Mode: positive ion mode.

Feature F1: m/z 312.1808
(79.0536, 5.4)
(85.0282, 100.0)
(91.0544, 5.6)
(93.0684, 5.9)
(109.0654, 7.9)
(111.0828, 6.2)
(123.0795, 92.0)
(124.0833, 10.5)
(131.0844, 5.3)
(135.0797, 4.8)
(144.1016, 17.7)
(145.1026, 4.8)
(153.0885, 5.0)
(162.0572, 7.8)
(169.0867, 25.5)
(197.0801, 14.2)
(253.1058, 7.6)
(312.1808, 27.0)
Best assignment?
Ion formula probably C16H26NO5+. Elutes at 3.7 min.
Peak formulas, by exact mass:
- 79.0536: C6H7+
- 85.0282: C4H5O2+
- 91.0544: C7H7+
- 109.0654: C7H9O+
- 123.0795: C8H11O+ loss of C8H15NO4
- 131.0844: C10H11+ loss of C6H15NO5
- 135.0797: C9H11O+ loss of C7H15NO4
- 144.1016: C7H14NO2+ loss of C9H12O3
- 197.0801: C10H13O4+ loss of C6H13NO
- 253.1058: C13H17O5+ loss of C3H9N
- 312.1808: C16H26NO5+ (precursor)

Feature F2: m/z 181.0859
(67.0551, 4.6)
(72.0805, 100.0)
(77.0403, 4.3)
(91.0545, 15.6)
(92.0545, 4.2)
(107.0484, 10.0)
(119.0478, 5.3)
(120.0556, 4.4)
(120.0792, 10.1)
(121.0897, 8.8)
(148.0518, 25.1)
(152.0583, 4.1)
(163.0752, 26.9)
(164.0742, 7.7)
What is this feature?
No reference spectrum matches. No formula scored well. Precursor loses H2O to 163.0752. Low-mass fragments fit 91.0545 C7H7+, 72.0805 C4H10N+. Often a marker: 91.0545 (benzyl or tropylium); isomers are possible. Elutes at 3.7 min.

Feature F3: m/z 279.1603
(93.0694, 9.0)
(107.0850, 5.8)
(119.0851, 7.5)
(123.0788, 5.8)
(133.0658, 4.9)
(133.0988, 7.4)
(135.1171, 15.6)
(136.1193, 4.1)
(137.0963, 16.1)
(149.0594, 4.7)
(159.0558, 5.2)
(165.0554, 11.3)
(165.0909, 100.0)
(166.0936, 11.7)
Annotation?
Likely formula C16H22O4 ([M+H]+, ion C16H23O4+). Elutes at 3.9 min.
Peak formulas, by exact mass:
- 93.0694: C7H9+ loss of C9H14O4
- 107.0850: C8H11+ loss of C8H12O4
- 119.0851: C9H11+ loss of C7H12O4
- 135.1171: C10H15+ loss of C6H8O4
- 137.0963: C9H13O+ loss of C7H10O3
- 149.0594: C9H9O2+ loss of C7H14O2
- 165.0909: C10H13O2+ loss of C6H10O2
Structure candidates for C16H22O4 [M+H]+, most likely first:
- alpha-Cehc, Cc1c(C)c2c(c(C)c1O)CCC(C)(CCC(=O)O)O2, p=10%
- CC(=O)Oc1c(C)c(C)c2c(c1C)CCC(C)(CO)O2, p=5%
- something else, p=85%

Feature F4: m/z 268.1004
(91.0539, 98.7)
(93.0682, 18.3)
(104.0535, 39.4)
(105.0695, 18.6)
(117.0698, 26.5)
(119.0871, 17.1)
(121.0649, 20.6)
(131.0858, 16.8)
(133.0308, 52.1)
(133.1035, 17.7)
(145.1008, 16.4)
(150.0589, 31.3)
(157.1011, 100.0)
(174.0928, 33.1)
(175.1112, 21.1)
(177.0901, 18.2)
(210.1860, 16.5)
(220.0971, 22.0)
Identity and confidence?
[M+H]+ of C13H17NO3S; a weak lead is N-phenylacetyl-methionine, CSCCC(NC(=O)Cc1ccccc1)C(=O)O or something close to it. Class: Carboxylic acids and derivatives. Elutes at 4.0 min.
Peak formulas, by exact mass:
- 91.0539: C7H7+ loss of C6H11NO3S
- 104.0535: C4H10NS+ loss of C9H8O3
- 105.0695: C8H9+ loss of C5H9NO3S
- 117.0698: C9H9+ loss of C4H9NO3S
- 121.0649: C8H9O+ loss of C5H9NO2S
- 131.0858: C10H11+ loss of C3H7NO3S
- 133.0308: C5H9O2S+ loss of C8H9NO
- 145.1008: C11H13+ loss of C2H5NO3S
- 150.0589: C5H12NO2S+ loss of C8H6O
- 157.1011: C12H13+ loss of CH5NO3S
- 175.1112: C12H15O+ loss of CH3NO2S
- 177.0901: C11H13O2+ loss of C2H5NOS
- 220.0971: C12H14NO3+ loss of CH4S
Structure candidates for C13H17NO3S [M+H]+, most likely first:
- N-phenylacetyl-methionine, CSCCC(NC(=O)Cc1ccccc1)C(=O)O, p=31%
- something else, p=69%

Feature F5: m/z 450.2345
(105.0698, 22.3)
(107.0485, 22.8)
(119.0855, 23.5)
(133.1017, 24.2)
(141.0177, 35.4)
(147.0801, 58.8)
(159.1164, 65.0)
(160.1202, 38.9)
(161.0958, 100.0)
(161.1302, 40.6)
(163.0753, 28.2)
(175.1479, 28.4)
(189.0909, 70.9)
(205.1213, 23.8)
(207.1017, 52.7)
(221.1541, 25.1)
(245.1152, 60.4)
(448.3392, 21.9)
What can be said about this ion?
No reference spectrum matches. No formula scored well. Low-mass fragments fit 159.1164 C12H15+, 119.0855 C9H11+, 105.0698 C8H9+. Elutes at 4.0 min.

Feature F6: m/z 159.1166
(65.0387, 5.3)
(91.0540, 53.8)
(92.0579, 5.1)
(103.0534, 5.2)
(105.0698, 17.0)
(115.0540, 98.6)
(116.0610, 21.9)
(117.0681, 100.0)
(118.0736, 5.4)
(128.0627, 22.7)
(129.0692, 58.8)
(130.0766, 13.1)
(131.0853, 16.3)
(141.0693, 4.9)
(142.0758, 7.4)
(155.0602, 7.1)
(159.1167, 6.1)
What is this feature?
Composition C12H15+; not identified further. Possibly formed in the source. Elutes at 4.0 min.
Peak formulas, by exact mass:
- 65.0387: C5H5+ loss of C7H10
- 91.0540: C7H7+ loss of C5H8
- 103.0534: C8H7+ loss of C4H8
- 105.0698: C8H9+ loss of C4H6
- 115.0540: C9H7+ loss of C3H8
- 116.0610: C9H8+•
- 129.0692: C10H9+ loss of C2H6
- 130.0766: C10H10+•
- 131.0853: C10H11+ loss of C2H4
- 159.1167: C12H15+ (precursor)

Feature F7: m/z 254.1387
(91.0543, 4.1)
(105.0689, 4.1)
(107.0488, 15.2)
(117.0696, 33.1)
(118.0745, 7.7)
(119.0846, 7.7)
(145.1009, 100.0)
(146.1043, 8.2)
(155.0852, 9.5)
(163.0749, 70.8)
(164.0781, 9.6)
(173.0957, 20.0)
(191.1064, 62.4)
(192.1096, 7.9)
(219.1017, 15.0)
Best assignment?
Likely Ibuprofen carboxy acid, CC(Cc1ccc(C(C)C(=O)O)cc1)C(=O)O (C13H16O4, [M+NH4]+). Class: Phenylpropanoic acids. Elutes at 4.1 min.
Peak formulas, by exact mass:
- 91.0543: C7H7+ benzyl/tropylium
- 105.0689: C8H9+ loss of C5H11NO4
- 107.0488: C7H7O+ loss of C6H13NO3
- 117.0696: C9H9+ loss of C4H11NO4
- 119.0846: C9H11+ loss of C4H9NO4
- 145.1009: C11H13+ loss of C2H7NO4
- 155.0852: C12H11+ loss of CH9NO4
- 163.0749: C10H11O2+ loss of C3H9NO2
- 173.0957: C12H13O+ loss of CH7NO3
- 191.1064: C12H15O2+ loss of CH5NO2
- 219.1017: C13H15O3+ loss of H2O + NH3
Structure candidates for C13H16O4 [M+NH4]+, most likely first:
- Ibuprofen carboxy acid, CC(Cc1ccc(C(C)C(=O)O)cc1)C(=O)O, p=83%
- 2-[3-(1-carboxyethyl)-5-methylphenyl]propanoic acid, Cc1cc(C(C)C(=O)O)cc(C(C)C(=O)O)c1, p=4%
- something else, p=13%

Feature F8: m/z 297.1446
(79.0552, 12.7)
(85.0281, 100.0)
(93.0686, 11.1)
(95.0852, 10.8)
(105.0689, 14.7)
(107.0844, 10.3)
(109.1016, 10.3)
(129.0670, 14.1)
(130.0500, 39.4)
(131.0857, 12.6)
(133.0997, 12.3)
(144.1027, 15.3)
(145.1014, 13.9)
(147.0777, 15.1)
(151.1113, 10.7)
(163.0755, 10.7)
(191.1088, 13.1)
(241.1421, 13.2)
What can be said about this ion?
Ion formula probably C14H21N2O5+. Elutes at 4.1 min.
Peak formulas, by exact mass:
- 85.0281: C4H5O2+
- 95.0852: C7H11+
- 105.0689: C8H9+ loss of C6H12N2O5
- 107.0844: C8H11+ loss of C6H10N2O5
- 109.1016: C8H13+ loss of C6H8N2O5
- 130.0500: C5H8NO3+ loss of C9H13NO2
- 131.0857: C10H11+ loss of C4H10N2O5
- 145.1014: C11H13+ loss of C3H8N2O5
- 151.1113: C10H15O+ loss of C4H6N2O4
- 163.0755: C10H11O2+ loss of C4H10N2O3
- 241.1421: C13H21O4+ loss of CN2O

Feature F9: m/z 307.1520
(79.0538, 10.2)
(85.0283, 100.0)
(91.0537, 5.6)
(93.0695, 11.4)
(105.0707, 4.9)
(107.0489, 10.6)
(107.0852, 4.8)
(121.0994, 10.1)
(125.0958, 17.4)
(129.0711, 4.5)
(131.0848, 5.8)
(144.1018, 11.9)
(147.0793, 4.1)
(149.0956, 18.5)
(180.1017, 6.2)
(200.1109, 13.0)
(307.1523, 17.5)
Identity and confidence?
Ion formula probably C15H24NaO5+. The call may need more than this one scan. Elutes at 4.2 min.
Peak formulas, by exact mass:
- 79.0538: C6H7+
- 85.0283: C4H5O2+
- 91.0537: C7H7+
- 93.0695: C7H9+
- 107.0489: C7H7O+
- 107.0852: C8H11+
- 125.0958: C8H13O+ loss of C7H11NaO4
- 131.0848: C10H11+ loss of C5H13NaO5
- 147.0793: C10H11O+ loss of C5H13NaO4
- 149.0956: C10H13O+ loss of C5H11NaO4
- 307.1523: C15H24NaO5+ (precursor)

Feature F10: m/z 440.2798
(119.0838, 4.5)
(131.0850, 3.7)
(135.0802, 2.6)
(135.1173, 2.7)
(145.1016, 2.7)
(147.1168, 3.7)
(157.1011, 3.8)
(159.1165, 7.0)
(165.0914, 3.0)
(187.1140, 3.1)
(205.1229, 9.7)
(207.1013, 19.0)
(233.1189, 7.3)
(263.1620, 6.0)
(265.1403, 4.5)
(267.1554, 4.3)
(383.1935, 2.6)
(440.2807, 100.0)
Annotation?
Ion formula probably C27H38NO4+. Elutes at 4.2 min.
Peak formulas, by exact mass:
- 131.0850: C10H11+
- 135.0802: C9H11O+
- 135.1173: C10H15+
- 145.1016: C11H13+
- 147.1168: C11H15+
- 157.1011: C12H13+
- 159.1165: C12H15+
- 165.0914: C10H13O2+
- 205.1229: C13H17O2+
- 207.1013: C12H15O3+
- 233.1189: C17H15N+•
- 440.2807: C27H38NO4+ (precursor)

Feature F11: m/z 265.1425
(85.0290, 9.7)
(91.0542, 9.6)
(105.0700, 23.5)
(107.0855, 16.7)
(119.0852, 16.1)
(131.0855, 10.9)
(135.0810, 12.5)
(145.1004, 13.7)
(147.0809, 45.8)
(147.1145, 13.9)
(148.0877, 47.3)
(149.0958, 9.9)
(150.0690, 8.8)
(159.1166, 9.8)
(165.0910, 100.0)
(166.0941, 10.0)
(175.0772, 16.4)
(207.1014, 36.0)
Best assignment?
Ion formula probably C15H21O4+. Elutes at 4.3 min.
Peak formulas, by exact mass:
- 85.0290: C4H5O2+ loss of C11H16O2
- 91.0542: C7H7+ loss of C8H14O4
- 105.0700: C8H9+ loss of C7H12O4
- 107.0855: C8H11+ loss of C7H10O4
- 119.0852: C9H11+ loss of C6H10O4
- 131.0855: C10H11+ loss of C5H10O4
- 135.0810: C9H11O+ loss of C6H10O3
- 145.1004: C11H13+ loss of C4H8O4
- 147.0809: C10H11O+ loss of C5H10O3
- 148.0877: C10H12O+•
- 149.0958: C10H13O+ loss of C5H8O3
- 159.1166: C12H15+ loss of C3H6O4
- 165.0910: C10H13O2+ loss of C5H8O2
- 207.1014: C12H15O3+ loss of C3H6O

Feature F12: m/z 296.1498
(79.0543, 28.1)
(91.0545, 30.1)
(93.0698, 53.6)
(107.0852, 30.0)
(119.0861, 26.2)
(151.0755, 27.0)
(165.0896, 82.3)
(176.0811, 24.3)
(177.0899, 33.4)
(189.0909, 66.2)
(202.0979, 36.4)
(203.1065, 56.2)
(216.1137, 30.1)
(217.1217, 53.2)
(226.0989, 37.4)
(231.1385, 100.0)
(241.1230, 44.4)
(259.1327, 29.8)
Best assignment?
Ion formula probably C15H22NO5+. Elutes at 4.4 min.
Peak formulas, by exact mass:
- 79.0543: C6H7+
- 91.0545: C7H7+
- 93.0698: C7H9+
- 107.0852: C8H11+ loss of C7H11NO5
- 119.0861: C9H11+ loss of C6H11NO5
- 151.0755: C9H11O2+ loss of C6H11NO3
- 177.0899: C11H13O2+ loss of C4H9NO3
- 189.0909: C12H13O2+ loss of C3H9NO3
- 202.0979: C13H14O2+•
- 203.1065: C13H15O2+ loss of C2H7NO3
- 216.1137: C14H16O2+•
- 217.1217: C14H17O2+ loss of CH5NO3
- 226.0989: C15H14O2+•

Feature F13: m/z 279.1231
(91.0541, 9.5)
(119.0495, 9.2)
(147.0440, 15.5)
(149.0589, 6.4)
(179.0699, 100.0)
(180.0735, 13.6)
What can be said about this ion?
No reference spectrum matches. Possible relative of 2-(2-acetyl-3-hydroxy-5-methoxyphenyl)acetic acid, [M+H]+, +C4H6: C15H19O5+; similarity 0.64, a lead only. Candidate ion formulas, none certain: C15H19O5+ (77% of fragment height). The first would be C15H18O5 as [M+H]+. Under C15H19O5+: main product ions: 179.0699 C10H11O3+, 149.0589 C9H9O2+, 147.0440 C9H7O2+, 119.0495 C8H7O+, 91.0541 C7H7+. Elutes at 4.6 min.

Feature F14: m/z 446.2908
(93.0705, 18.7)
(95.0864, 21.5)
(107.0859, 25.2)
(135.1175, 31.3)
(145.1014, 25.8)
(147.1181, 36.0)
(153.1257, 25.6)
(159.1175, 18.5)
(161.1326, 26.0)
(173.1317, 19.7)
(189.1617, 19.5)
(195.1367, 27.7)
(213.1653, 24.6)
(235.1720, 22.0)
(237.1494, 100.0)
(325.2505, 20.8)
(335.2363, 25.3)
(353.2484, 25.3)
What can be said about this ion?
Ion formula probably C26H40NO5+. This ion alone may not settle the call. Elutes at 4.6 min.

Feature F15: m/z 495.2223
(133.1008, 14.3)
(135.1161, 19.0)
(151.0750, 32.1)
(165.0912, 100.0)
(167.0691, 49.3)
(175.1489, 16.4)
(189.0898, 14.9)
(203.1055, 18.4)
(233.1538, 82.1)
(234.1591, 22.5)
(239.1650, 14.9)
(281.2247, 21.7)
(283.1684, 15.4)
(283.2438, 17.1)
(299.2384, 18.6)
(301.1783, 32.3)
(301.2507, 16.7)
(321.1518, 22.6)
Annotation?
Ion formula probably C25H35O10+. Elutes at 4.6 min.
Peak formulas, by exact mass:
- 133.1008: C10H13+
- 135.1161: C10H15+
- 151.0750: C9H11O2+
- 165.0912: C10H13O2+
- 167.0691: C9H11O3+
- 189.0898: C12H13O2+
- 203.1055: C13H15O2+
- 233.1538: C15H21O2+
- 281.2247: C21H29+
- 283.1684: C19H23O2+
- 301.1783: C19H25O3+ loss of C6H10O7
- 301.2507: C21H33O+ loss of C4H2O9

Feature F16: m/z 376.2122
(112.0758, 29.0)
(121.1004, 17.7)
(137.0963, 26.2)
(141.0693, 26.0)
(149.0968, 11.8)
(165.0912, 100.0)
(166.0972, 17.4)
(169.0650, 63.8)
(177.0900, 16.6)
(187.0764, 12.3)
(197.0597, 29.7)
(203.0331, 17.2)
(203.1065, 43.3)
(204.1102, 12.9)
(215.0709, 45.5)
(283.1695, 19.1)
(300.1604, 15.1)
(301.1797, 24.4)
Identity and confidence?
Ion formula probably C21H30NO5+. Elutes at 4.7 min.
Peak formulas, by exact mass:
- 112.0758: C6H10NO+
- 121.1004: C9H13+
- 137.0963: C9H13O+
- 141.0693: C11H9+
- 149.0968: C10H13O+
- 165.0912: C10H13O2+
- 169.0650: C12H9O+
- 177.0900: C11H13O2+ loss of C10H17NO3
- 197.0597: C13H9O2+ loss of C8H21NO3
- 203.0331: C11H7O4+ loss of C10H23NO
- 203.1065: C13H15O2+ loss of C8H15NO3
- 283.1695: C19H23O2+ loss of C2H7NO3
- 301.1797: C19H25O3+ loss of C2H5NO2

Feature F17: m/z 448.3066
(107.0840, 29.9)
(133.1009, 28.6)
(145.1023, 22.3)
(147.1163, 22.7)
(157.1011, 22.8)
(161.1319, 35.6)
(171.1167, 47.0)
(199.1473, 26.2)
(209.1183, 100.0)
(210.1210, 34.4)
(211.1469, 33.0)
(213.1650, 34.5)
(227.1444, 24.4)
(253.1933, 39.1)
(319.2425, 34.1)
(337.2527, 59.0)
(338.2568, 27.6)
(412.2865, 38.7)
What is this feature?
Composition C26H42NO5+; not identified further. Elutes at 4.7 min.

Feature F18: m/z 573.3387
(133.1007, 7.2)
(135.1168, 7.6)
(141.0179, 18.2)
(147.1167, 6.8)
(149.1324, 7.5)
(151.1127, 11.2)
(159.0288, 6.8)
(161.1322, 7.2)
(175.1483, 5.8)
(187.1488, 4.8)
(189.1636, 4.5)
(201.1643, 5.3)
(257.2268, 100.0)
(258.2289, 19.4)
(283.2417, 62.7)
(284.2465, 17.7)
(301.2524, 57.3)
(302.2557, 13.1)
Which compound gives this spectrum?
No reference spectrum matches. No formula scored well. Low-mass fragments fit 161.1322 C12H17+, 149.1324 C11H17+, 147.1167 C11H15+, 135.1168 C10H15+, 133.1007 C10H13+. Elutes at 4.8 min.

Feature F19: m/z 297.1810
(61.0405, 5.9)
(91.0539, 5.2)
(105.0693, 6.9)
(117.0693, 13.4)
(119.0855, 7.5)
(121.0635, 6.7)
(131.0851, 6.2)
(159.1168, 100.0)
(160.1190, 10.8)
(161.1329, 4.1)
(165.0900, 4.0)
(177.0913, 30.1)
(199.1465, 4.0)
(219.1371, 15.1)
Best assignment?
Ion formula probably C15H25N2O4+. The call may need more than this one scan. Elutes at 4.8 min.
Peak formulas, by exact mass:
- 91.0539: C7H7+
- 105.0693: C8H9+ loss of C7H16N2O4
- 117.0693: C9H9+ loss of C6H16N2O4
- 119.0855: C9H11+ loss of C6H14N2O4
- 131.0851: C10H11+ loss of C5H14N2O4
- 159.1168: C12H15+ loss of C3H10N2O4
- 161.1329: C12H17+ loss of C3H8N2O4
- 165.0900: C10H13O2+ loss of C5H12N2O2
- 177.0913: C11H13O2+ loss of C4H12N2O2
- 219.1371: C14H19O2+ loss of CH6N2O2

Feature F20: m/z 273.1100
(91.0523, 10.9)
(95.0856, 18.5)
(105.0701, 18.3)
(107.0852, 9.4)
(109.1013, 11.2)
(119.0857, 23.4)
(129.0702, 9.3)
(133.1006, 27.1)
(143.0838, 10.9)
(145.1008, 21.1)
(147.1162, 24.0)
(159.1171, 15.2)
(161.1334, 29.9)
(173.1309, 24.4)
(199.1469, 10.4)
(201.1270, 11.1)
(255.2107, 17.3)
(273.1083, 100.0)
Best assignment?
Ion formula probably C14H18NaO4+. Elutes at 4.9 min.
Peak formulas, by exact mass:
- 95.0856: C7H11+ loss of C7H7NaO4
- 105.0701: C8H9+ loss of C6H9NaO4
- 107.0852: C8H11+ loss of C6H7NaO4
- 109.1013: C8H13+ loss of C6H5NaO4
- 119.0857: C9H11+ loss of C5H7NaO4
- 129.0702: C10H9+ loss of C4H9NaO4
- 133.1006: C10H13+ loss of C4H5NaO4
- 145.1008: C11H13+ loss of C3H5NaO4
- 147.1162: C11H15+ loss of C3H3NaO4
- 159.1171: C12H15+ loss of C2H3NaO4
- 273.1083: C14H18NaO4+ (precursor)

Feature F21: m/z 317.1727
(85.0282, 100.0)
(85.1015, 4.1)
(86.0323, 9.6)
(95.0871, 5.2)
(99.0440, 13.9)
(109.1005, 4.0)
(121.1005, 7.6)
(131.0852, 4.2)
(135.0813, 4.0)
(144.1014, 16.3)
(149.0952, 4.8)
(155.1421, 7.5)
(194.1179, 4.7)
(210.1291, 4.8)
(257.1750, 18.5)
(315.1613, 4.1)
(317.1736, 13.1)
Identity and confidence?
Ion formula probably C17H26NaO4+. Elutes at 4.9 min.
Peak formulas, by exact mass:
- 85.0282: C4H5O2+
- 85.1015: C6H13+
- 99.0440: C5H7O2+
- 109.1005: C8H13+
- 121.1005: C9H13+ loss of C8H13NaO4
- 131.0852: C10H11+ loss of C7H15NaO4
- 149.0952: C10H13O+ loss of C7H13NaO3
- 155.1421: C10H19O+ loss of C7H7NaO3
- 257.1750: C14H25O4+ loss of C3HNa
- 317.1736: C17H26NaO4+ (precursor)

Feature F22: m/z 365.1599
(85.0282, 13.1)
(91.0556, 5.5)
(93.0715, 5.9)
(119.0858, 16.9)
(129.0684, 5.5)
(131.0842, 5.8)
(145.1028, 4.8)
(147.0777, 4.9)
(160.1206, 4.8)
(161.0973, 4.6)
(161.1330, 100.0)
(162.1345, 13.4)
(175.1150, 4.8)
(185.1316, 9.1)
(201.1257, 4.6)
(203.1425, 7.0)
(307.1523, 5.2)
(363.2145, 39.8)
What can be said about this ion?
Likely formula C19H24O7 ([M+H]+, ion C19H25O7+). Elutes at 4.9 min.
Peak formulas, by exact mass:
- 85.0282: C4H5O2+
- 119.0858: C9H11+
- 161.1330: C12H17+
- 185.1316: C14H17+ loss of C5H8O7
- 203.1425: C14H19O+ loss of C5H6O6
- 307.1523: C17H23O5+ loss of C2H2O2
Structure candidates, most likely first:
- CC(C)Cc1ccc(C(C)C(=O)OC2OC(C(=O)O)C(O)C(O)C2O)cc1 as [M+H-H2O]+, p=15%
- CC(C)Cc1ccc(C(C)C(=O)OCC(O)C2OC(=O)C(O)=C2O)cc1 as [M+H]+, p=5%
- CC(C)Cc1ccc(C(C)C(=O)OC(CO)C2OC(=O)C(O)=C2O)cc1 as [M+H]+, p=4%
- something else, p=76%

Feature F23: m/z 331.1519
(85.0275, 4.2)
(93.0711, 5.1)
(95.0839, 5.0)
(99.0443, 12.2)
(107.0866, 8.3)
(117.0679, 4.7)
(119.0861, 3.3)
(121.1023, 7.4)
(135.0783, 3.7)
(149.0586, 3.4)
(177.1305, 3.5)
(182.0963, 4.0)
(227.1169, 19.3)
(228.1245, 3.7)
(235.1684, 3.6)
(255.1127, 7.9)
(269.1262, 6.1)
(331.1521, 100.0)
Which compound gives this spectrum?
Ion formula probably C17H24NaO5+. Elutes at 5.2 min.

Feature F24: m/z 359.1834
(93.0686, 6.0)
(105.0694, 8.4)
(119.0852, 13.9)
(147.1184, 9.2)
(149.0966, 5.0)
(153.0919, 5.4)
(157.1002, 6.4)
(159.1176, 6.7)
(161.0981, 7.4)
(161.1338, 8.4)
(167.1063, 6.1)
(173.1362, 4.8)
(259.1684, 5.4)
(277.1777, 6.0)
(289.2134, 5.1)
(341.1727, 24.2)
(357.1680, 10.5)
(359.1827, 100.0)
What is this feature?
Ion formula probably C19H28NaO5+. Elutes at 5.2 min.
Peak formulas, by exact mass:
- 105.0694: C8H9+
- 119.0852: C9H11+
- 149.0966: C10H13O+
- 157.1002: C12H13+
- 167.1063: C10H15O2+ loss of C9H13NaO3
- 259.1684: C17H23O2+ loss of C2H5NaO3
- 277.1777: C15H26NaO3+ loss of C4H2O2
- 341.1727: C19H26NaO4+ loss of H2O
- 359.1827: C19H28NaO5+ (precursor)

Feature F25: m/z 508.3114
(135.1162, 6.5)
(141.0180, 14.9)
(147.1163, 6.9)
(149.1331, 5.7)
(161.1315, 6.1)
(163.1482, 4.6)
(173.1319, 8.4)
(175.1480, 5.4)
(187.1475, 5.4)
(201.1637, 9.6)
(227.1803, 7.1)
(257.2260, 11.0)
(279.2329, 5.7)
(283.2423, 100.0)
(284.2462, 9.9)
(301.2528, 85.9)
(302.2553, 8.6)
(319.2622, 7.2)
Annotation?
Likely formula C24H42O10 ([M+NH4]+, ion C24H46NO10+). Class: Fatty Acyls. This ion alone may not settle the call. Elutes at 5.2 min.
Peak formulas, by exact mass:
- 135.1162: C10H15+
- 141.0180: C6H5O4+
- 147.1163: C11H15+
- 149.1331: C11H17+
- 161.1315: C12H17+
- 163.1482: C12H19+
- 173.1319: C13H17+
- 175.1480: C13H19+
- 187.1475: C14H19+
- 201.1637: C15H21+
- 257.2260: C19H29+
- 283.2423: C21H31+
- 301.2528: C21H33O+
- 319.2622: C21H35O2+ loss of C3H11NO8

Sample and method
Species: Homo sapiens
Acquired on: maXis
Study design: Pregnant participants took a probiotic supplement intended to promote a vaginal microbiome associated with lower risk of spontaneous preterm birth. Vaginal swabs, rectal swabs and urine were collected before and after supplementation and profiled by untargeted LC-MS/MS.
Run details: method: C18 RP-UHPLC, positive, Bruker maXis Impact; treatment: before probiotic supplement; material: urine; clinical group: pregnant
Dataset: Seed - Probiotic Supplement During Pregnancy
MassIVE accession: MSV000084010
